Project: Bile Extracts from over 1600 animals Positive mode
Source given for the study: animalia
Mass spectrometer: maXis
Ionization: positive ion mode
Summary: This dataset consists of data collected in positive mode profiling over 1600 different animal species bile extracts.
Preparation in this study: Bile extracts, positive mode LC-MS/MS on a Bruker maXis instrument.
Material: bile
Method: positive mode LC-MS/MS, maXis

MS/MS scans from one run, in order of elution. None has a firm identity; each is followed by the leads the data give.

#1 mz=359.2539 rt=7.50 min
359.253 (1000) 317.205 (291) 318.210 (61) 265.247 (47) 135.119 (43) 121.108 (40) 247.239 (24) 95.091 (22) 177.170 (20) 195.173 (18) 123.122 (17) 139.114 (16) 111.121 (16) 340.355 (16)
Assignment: C21H36NaO3+; most likely C21H36O3 as [M+Na]+. No structure assigned. A better scan would help confirm this.
Peaks:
- 359.253 C21H36NaO3+ (precursor)
- 317.205 C18H30NaO3+ (C3H6 lost)

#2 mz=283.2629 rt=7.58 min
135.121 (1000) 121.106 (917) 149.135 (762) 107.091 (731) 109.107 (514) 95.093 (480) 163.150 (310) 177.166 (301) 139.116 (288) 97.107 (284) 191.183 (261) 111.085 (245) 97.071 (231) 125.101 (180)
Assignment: Ion formula C18H35O2+; adduct and structure open. A better scan would help confirm this. Much of the strong signal is not assigned to this ion.

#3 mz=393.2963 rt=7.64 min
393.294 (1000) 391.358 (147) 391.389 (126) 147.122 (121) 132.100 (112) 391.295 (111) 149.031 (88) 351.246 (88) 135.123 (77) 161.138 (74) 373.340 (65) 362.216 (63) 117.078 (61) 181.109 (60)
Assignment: Unassigned.

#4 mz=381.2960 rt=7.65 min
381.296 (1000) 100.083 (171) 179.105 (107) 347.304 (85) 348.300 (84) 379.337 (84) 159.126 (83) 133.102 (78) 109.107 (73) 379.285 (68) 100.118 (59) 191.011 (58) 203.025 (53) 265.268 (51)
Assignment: Ion formula C21H42NaO4+; adduct and structure open. Another ion of the same compound would help confirm this.

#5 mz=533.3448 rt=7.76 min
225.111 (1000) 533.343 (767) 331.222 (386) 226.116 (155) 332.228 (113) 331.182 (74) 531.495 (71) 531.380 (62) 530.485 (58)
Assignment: C29H50NaO7+; most likely C29H50O7 as [M+Na]+. No structure assigned.
Peaks:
- 533.343 C29H50NaO7+ (precursor)
- 331.222 C19H32NaO3+

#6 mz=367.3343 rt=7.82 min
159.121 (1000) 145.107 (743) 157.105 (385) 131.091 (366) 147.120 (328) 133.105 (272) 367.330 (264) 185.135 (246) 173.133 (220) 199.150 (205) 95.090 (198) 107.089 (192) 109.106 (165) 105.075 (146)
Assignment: Ion formula probably C27H43+. Much of the strong signal is not assigned to this ion.

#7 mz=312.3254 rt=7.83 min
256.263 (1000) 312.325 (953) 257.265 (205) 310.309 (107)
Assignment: Ion formula probably C20H42NO+. A better scan would help confirm this.
Peaks:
- 312.325 C20H42NO+ (precursor)
- 256.263 C16H34NO+ (C4H8 lost)

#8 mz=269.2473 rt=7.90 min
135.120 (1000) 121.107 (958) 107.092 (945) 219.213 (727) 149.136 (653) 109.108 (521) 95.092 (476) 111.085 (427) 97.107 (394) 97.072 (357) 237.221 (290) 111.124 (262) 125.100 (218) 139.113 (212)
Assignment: Ion formula probably C17H33O2+. Much of the strong signal is not assigned to this ion.

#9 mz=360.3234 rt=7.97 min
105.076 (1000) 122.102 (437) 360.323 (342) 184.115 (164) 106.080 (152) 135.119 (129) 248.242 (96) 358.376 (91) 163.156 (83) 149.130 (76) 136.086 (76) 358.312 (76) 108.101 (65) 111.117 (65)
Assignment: Ion formula C24H42NO+; adduct and structure open. A better scan would help confirm this. Much of the strong signal is not assigned to this ion.

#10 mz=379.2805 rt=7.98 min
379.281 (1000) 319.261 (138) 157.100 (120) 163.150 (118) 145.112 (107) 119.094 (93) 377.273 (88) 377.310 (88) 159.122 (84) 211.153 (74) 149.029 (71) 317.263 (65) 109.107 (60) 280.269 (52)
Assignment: Ion formula probably C23H39O4+. A better scan would help confirm this.

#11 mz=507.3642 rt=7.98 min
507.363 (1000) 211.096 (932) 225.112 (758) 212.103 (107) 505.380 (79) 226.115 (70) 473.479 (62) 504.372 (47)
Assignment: Ion formula probably C28H52NaO6+.
Peaks:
- 507.363 C28H52NaO6+ (precursor)
- 225.112 C12H17O4+
- 211.096 C11H15O4+

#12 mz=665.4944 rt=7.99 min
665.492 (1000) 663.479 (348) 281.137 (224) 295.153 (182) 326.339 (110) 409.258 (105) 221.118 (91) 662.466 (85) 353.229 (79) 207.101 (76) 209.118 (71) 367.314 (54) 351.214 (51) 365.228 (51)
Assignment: Ion formula probably C37H70NaO8+. A better scan would help confirm this.
Peaks:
- 665.492 C37H70NaO8+ (precursor)
- 409.258 C21H38NaO6+
- 221.118 C13H17O3+
- 209.118 C12H17O3+

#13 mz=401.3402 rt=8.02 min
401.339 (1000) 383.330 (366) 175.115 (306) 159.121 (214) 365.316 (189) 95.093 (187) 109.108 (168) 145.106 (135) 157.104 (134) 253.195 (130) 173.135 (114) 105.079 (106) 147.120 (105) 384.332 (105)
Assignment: Ion formula C27H45O2+; adduct and structure open. Much of the strong signal is not assigned to this ion.

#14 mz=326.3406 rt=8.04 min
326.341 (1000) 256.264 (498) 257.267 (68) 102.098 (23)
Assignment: Ion formula C21H44NO+; adduct and structure open. A better scan would help confirm this.
Peaks:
- 326.341 C21H44NO+ (precursor)
- 256.264 C16H34NO+ (C5H10 lost)

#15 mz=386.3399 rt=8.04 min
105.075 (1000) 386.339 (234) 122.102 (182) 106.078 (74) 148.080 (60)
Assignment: Ion formula probably C26H44NO+. A better scan would help confirm this. Much of the strong signal is not assigned to this ion.

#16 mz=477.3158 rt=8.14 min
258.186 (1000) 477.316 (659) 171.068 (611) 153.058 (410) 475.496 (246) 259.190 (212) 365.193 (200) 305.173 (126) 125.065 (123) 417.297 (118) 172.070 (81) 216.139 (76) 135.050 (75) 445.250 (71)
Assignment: Ion formula probably C26H46NaO6+. A better scan would help confirm this. Much of the strong signal is not assigned to this ion.

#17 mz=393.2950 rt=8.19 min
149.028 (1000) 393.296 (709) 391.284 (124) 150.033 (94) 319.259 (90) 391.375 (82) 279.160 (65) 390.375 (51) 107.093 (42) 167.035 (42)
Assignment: Ion formula probably C22H42NaO4+. A better scan would help confirm this. Much of the strong signal is not assigned to this ion.

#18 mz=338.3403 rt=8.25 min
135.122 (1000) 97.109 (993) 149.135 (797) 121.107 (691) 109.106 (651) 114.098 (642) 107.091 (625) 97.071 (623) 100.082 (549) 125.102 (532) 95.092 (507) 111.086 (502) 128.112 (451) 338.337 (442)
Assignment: Ion formula probably C22H44NO+. A better scan would help confirm this. Much of the strong signal is not assigned to this ion.

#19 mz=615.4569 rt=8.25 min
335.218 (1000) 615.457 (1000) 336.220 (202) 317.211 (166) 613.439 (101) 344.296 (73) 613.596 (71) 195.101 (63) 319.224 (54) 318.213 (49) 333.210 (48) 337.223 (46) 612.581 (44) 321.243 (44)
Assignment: Ion formula probably C36H64NaO6+.
Peaks:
- 615.457 C36H64NaO6+ (precursor)
- 317.211 C20H29O3+
- 195.101 C11H15O3+

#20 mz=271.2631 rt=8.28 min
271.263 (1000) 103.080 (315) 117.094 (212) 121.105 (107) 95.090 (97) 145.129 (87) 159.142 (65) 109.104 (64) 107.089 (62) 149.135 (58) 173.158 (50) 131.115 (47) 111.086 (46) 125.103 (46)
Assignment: Ion formula probably C17H35O2+.

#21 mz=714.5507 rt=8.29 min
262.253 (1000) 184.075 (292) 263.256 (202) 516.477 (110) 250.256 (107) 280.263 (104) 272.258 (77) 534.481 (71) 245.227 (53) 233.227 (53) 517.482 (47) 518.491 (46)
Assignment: Tentatively the lipid HexCer 34:2;O3 (C40H75NO9, [M+H]+).
Peaks:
- 518.491 C34H64NO2+
- 516.477 C34H62NO2+
- 280.263 C18H34NO+
- 272.258 C16H34NO2+
- 262.253 C18H32N+
- 245.227 C18H29+
- 233.227 C17H29+
- 184.075 C12H10NO+

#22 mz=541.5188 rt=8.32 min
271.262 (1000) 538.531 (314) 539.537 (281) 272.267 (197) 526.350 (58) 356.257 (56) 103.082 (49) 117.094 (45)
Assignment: Ion formula probably C34H69O4+.
Peaks:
- 271.262 C17H35O2+

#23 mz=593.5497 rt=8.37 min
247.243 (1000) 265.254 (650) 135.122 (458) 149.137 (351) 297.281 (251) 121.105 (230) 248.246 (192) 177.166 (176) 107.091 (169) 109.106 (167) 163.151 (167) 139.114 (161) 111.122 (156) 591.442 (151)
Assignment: Ion formula probably C38H73O4+. Another ion of the same compound would help confirm this. Much of the strong signal is not assigned to this ion.

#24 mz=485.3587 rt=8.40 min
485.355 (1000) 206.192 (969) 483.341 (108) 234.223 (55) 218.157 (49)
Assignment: Ion formula probably C29H50NaO4+. Another ion of the same compound would help confirm this.

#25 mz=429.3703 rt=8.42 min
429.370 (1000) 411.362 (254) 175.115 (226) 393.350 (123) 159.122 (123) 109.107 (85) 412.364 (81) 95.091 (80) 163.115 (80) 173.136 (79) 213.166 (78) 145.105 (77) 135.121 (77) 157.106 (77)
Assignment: Ion formula C29H49O2+; adduct and structure open. A better scan would help confirm this.

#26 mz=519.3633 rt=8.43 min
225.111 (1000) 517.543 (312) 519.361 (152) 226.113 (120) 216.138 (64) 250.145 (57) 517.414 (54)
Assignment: Ion formula probably C29H52NaO6+. Another ion of the same compound would help confirm this.

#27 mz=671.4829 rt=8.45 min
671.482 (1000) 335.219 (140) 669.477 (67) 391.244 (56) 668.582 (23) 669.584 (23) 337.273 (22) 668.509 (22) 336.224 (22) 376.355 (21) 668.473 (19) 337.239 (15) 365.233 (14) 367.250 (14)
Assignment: Ion formula probably C39H68NaO7+. This spectrum alone may not be enough to confirm it.
Peaks:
- 671.482 C39H68NaO7+ (precursor)
- 367.250 C21H35O5+
- 365.233 C21H33O5+
- 337.239 C20H33O4+

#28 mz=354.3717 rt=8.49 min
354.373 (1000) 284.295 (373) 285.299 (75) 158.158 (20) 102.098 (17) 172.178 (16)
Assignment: [M+H]+ of C23H47NO; a weak lead is amylamine-C18:0, CCCCCCCCCCCCCCCCCC(=O)NCCCCC or something close to it. A better scan would help confirm this.
Chance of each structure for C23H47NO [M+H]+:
- amylamine-C18:0, CCCCCCCCCCCCCCCCCC(=O)NCCCCC 0.06
- N-dodecylundecanamide, CCCCCCCCCCCCNC(=O)CCCCCCCCCC 0.03
- N-(3-methylbutyl)octadecanamide, CCCCCCCCCCCCCCCCCC(=O)NCCC(C)C 0.03
- none of these 0.88
Peaks:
- 354.373 C23H48NO+ (precursor)
- 284.295 C18H38NO+ (C5H10 lost)

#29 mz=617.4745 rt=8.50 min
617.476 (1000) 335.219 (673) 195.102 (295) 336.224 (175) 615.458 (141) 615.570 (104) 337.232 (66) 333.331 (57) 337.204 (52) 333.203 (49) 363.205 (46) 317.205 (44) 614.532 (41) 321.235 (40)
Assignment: C36H66NaO6+; most likely C36H66O6 as [M+Na]+. No structure assigned. Class: Fatty Acyls. A better scan would help confirm this.
Peaks:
- 617.476 C36H66NaO6+ (precursor)
- 337.232 C18H34NaO4+
- 317.205 C18H30NaO3+
- 195.102 C11H15O3+
